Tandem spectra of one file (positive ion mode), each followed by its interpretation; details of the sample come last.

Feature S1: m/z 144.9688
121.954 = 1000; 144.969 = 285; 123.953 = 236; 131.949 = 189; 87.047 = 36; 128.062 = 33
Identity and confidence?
Likely inorganic or metal-containing ion. RT 531 s.

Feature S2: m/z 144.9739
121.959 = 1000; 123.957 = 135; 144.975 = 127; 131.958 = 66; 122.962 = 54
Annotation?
Likely inorganic or metal-containing ion. RT 562 s.

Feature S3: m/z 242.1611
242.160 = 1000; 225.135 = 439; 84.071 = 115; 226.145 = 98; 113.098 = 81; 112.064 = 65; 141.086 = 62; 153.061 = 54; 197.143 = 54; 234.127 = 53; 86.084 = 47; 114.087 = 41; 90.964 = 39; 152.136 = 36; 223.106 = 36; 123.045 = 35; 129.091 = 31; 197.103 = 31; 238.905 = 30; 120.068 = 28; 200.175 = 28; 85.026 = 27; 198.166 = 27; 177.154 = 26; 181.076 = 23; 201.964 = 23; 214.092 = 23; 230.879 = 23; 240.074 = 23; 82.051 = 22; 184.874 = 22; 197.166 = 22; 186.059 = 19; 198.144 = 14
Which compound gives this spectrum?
Neutral losses: NH3 to 225.135. No formula scored well. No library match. RT 516 s.

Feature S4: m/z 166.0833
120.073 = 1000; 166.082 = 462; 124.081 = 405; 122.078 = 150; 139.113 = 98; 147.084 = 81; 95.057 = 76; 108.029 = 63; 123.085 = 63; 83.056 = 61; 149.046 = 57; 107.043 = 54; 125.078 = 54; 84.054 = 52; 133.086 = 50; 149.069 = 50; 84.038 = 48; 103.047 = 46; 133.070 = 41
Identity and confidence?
No formula scored well. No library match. RT 558 s.

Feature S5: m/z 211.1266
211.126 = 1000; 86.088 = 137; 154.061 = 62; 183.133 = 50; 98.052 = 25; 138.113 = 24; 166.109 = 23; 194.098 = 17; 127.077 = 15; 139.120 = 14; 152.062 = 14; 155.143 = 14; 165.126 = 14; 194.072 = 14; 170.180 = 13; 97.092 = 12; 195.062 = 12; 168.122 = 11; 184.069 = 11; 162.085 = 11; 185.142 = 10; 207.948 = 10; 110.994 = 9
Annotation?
Neutral losses: NH3 to 194.098, CO to 183.133. No formula scored well. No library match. RT 533 s.

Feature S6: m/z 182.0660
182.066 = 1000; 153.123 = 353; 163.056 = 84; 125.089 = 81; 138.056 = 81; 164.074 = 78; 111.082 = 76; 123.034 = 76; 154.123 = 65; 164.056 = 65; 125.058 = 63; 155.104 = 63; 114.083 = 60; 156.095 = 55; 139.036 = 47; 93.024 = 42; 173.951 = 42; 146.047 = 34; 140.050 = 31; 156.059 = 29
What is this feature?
Neutral losses: H2O to 164.056. No formula scored well. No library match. RT 536 s.

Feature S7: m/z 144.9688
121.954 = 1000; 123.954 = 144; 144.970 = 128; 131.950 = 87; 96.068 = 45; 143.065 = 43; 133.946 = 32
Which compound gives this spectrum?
Likely inorganic or metal-containing ion. RT 530 s.

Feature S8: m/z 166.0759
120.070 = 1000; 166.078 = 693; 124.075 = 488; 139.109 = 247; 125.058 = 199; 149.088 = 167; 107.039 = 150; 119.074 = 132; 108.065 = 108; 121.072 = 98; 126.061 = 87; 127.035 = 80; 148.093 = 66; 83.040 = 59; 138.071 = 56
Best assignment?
Neutral losses: CH2O2 to 120.070. No formula scored well. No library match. RT 527 s.

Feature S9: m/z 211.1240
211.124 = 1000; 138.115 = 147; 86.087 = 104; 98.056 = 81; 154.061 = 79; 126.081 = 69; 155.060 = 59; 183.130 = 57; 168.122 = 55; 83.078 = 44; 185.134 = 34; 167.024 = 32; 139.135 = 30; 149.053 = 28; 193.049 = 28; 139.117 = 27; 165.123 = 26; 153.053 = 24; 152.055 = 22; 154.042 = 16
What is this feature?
Neutral losses: CO to 183.130, C4H8 to 155.060. No formula scored well. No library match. RT 521 s.

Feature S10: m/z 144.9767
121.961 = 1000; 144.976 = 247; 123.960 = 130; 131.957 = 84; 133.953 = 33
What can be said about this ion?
Likely inorganic or metal-containing ion. RT 576 s.

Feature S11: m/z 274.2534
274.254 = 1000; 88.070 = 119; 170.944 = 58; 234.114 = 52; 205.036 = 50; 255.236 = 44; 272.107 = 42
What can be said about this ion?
Best ion formula, uncertain: C19H32N+. RT 543 s.

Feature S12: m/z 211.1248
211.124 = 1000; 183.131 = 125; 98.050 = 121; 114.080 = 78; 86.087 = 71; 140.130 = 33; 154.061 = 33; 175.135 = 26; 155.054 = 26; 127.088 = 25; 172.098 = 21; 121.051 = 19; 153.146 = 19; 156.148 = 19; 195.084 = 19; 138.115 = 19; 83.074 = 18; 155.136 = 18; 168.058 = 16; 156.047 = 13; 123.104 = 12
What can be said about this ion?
Neutral losses: CO to 183.131. No formula scored well. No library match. RT 528 s.

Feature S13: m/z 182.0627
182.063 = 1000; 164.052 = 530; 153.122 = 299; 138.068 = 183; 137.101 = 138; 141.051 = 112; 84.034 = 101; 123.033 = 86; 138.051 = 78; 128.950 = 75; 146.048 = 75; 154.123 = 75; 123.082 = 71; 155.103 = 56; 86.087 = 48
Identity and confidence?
Neutral losses: H2O to 164.052. No formula scored well. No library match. RT 523 s.

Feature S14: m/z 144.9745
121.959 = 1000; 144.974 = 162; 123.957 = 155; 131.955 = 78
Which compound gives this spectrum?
Likely inorganic or metal-containing ion. RT 563 s.

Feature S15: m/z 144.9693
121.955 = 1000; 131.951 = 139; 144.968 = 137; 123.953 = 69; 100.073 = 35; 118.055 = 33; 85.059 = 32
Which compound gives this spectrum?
Likely inorganic or metal-containing ion. RT 531 s.

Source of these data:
Source given for the study: Escherichia coli
MS platform: maXis 4G
Medium: tryptic soy broth
Extract: solid-phase extraction, methanol eluate
Material: culture supernatant
Title: AMG Bloom Attack
Tags: bacteria, cultures, bloom
